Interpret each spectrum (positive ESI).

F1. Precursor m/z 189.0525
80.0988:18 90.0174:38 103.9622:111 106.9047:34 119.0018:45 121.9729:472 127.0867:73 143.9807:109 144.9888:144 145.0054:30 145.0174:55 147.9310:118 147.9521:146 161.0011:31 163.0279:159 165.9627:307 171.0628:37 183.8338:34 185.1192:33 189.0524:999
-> Reads as inorganic or metal-containing ion. A better scan would help confirm this. Collision energy 15.

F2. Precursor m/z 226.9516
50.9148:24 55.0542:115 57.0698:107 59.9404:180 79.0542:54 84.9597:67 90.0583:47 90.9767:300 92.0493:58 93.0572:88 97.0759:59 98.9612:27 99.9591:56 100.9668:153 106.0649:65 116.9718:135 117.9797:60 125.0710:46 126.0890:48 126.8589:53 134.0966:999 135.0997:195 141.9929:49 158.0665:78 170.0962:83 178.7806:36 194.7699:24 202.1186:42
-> Reads as salt cluster ion (C3H3O6Na4+). A better scan would help confirm this. Collision energy 50.

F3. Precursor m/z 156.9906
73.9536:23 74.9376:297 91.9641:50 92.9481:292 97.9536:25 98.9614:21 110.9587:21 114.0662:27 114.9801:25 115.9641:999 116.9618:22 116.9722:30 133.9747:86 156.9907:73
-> Reads as inorganic or metal-containing ion. Collision energy 25.

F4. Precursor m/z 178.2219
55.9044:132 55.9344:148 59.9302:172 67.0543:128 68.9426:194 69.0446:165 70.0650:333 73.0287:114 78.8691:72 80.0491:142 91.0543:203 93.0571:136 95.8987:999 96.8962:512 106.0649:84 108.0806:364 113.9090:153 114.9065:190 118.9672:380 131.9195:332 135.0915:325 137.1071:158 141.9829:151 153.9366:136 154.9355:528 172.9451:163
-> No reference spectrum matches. No confident formula. Collision energy 50.

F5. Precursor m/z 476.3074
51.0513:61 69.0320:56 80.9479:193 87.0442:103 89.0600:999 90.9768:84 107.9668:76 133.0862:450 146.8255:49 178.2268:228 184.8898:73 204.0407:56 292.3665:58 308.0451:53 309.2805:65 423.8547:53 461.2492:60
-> [M+NH4]+ of C20H42O11, probably decaethylene glycol, OCCOCCOCCOCCOCCOCCOCCOCCOCCOCCO. Collision energy 40.
Peaks:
  133.0862: C6H13O3+
  89.0600: C4H9O2+
  87.0442: C4H7O2+
Ranked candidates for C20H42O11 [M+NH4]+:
  86% decaethylene glycol, OCCOCCOCCOCCOCCOCCOCCOCCOCCOCCO
  4% COC(COCCOCCOCCOCCOCCOCCOCCOCCO)OC
  10% none of these

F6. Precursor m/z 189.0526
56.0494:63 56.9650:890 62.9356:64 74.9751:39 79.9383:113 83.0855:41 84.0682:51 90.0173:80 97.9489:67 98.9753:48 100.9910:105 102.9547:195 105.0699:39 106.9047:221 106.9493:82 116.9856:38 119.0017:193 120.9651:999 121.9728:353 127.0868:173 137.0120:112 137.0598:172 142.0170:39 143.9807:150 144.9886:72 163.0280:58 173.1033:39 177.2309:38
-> Reads as inorganic or metal-containing ion. A better scan would help confirm this. Collision energy 40.

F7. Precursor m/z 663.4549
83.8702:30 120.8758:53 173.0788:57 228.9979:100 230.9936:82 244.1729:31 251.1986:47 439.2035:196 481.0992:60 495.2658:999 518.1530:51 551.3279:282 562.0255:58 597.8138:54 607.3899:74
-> Ion formula probably C42H64O4P+. A better scan would help confirm this. Collision energy 30.
Peaks:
  551.3279: C34H48O4P+ loss of C8H16
  495.2658: C30H40O4P+ loss of C12H24
  439.2035: C26H32O4P+

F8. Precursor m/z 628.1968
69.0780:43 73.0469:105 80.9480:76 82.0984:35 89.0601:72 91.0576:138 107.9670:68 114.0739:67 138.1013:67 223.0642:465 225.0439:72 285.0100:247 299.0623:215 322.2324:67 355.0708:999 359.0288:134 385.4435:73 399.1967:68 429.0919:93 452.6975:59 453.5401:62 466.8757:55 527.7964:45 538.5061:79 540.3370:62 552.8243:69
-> Reads as siloxane background ion. Collision energy 30.

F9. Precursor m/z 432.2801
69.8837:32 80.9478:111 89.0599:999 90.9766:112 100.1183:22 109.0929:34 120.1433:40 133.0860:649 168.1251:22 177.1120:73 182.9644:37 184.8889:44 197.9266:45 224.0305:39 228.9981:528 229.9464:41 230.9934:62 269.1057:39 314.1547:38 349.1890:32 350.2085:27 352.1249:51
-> [M+NH4]+ of C18H38O10, probably Nonaethylene glycol, OCCOCCOCCOCCOCCOCCOCCOCCOCCO. Collision energy 30.
Peaks:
  177.1120: C8H17O4+
  133.0860: C6H13O3+
  89.0599: C4H9O2+
Ranked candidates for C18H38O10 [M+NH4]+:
  74% Nonaethylene glycol, OCCOCCOCCOCCOCCOCCOCCOCCOCCO
  26% none of these

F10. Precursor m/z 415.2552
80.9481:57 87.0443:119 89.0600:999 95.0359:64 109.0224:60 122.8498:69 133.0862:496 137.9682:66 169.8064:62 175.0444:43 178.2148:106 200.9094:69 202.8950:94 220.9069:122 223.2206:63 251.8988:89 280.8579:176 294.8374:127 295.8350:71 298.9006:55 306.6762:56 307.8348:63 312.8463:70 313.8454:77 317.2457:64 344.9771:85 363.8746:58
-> [M+H]+ of C18H38O10, probably Nonaethylene glycol, OCCOCCOCCOCCOCCOCCOCCOCCOCCO. A better scan would help confirm this. Collision energy 30.
Peaks:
  133.0862: C6H13O3+
  89.0600: C4H9O2+
  87.0443: C4H7O2+
Ranked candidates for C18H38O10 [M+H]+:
  78% Nonaethylene glycol, OCCOCCOCCOCCOCCOCCOCCOCCOCCO
  22% none of these

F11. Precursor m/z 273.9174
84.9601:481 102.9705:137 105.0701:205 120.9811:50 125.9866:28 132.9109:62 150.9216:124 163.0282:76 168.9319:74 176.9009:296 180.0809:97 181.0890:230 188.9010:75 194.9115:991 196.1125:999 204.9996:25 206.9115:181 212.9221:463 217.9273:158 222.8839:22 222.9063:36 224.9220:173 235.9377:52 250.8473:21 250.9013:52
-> Reads as inorganic or metal-containing ion. Collision energy 30.

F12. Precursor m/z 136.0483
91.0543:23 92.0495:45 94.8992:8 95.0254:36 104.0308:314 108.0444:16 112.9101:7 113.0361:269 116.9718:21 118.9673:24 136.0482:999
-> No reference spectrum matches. No confident formula. Collision energy 10.

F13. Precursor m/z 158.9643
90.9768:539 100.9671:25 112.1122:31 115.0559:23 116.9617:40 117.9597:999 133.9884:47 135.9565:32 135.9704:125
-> Reads as inorganic or metal-containing ion. Collision energy 10.

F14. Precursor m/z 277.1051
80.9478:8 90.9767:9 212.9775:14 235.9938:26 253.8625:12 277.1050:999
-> Reads as inorganic or metal-containing ion. A better scan would help confirm this. Collision energy 15.

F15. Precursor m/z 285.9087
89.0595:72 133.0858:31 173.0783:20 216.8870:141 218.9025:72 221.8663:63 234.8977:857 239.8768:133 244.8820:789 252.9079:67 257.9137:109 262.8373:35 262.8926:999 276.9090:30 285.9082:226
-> Reads as inorganic or metal-containing ion. Collision energy 20.

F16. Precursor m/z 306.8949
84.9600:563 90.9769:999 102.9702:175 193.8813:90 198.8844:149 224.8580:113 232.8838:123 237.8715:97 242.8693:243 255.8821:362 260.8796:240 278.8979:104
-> Reads as inorganic or metal-containing ion. Collision energy 30.

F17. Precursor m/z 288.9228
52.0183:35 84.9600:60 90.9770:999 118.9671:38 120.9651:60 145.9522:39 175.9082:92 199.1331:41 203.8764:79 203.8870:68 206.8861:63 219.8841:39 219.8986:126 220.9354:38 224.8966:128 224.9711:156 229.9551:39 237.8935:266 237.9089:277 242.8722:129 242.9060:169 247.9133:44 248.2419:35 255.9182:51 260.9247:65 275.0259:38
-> Reads as inorganic or metal-containing ion. Collision energy 30.

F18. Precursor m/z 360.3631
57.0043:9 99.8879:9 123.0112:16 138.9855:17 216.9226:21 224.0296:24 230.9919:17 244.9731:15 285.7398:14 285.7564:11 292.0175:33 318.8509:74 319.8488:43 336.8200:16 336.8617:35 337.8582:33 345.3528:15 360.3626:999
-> Composition C25H46N+; not identified further. A better scan would help confirm this. Collision energy 10.

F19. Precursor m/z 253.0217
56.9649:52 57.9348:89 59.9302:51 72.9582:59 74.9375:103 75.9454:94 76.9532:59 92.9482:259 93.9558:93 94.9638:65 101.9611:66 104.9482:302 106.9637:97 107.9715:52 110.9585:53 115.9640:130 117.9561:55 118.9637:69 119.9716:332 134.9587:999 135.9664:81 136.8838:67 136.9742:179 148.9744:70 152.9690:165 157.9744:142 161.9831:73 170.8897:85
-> Reads as inorganic or metal-containing ion. Collision energy 60.

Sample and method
Organism listed for the study: Homo sapiens
Project: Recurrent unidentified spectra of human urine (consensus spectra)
